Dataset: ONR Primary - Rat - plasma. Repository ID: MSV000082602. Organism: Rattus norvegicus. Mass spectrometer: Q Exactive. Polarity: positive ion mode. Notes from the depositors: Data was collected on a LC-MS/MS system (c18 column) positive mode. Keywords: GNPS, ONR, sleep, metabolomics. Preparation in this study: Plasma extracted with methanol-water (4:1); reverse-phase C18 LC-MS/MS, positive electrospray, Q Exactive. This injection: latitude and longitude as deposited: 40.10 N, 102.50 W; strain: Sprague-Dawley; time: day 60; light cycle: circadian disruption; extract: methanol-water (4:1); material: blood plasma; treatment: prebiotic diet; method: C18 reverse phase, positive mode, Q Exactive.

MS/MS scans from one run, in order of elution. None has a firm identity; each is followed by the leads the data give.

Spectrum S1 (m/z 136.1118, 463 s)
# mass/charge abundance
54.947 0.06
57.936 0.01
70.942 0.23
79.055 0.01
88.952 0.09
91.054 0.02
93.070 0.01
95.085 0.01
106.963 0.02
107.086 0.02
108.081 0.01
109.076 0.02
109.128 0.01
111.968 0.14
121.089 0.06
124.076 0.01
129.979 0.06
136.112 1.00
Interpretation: The ion is C9H14N+.

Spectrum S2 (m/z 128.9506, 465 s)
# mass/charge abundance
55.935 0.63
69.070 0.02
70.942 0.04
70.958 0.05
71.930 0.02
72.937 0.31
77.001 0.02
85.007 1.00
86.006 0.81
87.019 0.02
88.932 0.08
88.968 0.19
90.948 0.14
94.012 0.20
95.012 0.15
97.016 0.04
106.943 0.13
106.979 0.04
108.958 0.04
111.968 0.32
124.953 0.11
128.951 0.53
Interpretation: Likely inorganic or metal-containing ion.

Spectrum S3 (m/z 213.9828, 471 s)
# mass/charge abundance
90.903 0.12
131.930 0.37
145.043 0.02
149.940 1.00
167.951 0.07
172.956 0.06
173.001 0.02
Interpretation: Likely inorganic or metal-containing ion.

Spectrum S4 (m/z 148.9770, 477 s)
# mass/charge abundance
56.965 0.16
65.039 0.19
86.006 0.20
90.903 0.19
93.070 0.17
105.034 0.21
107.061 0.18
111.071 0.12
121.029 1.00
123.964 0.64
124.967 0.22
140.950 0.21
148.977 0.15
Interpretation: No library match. No formula scored well.

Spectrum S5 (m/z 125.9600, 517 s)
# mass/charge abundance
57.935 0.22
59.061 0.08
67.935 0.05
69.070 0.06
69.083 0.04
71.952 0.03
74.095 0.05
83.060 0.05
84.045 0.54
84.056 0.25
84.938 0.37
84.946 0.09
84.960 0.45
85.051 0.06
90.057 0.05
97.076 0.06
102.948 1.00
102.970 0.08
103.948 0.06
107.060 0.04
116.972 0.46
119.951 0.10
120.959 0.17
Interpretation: Likely inorganic or metal-containing ion.

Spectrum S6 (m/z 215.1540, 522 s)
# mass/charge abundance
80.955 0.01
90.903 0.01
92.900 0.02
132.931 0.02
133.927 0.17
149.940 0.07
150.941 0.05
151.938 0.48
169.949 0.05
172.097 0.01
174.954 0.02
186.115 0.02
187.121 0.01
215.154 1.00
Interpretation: Likely inorganic or metal-containing ion.

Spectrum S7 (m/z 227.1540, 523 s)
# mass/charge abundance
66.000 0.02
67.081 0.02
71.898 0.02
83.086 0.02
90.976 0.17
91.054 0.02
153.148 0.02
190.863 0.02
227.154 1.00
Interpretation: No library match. No formula scored well. Small ions: 91.054 C7H7+, 83.086 C6H11+.

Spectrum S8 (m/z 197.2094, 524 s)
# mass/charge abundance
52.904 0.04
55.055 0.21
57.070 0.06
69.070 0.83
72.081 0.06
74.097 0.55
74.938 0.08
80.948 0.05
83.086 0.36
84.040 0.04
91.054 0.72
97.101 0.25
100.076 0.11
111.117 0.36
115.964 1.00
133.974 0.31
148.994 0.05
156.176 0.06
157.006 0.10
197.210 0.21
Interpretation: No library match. No formula scored well.
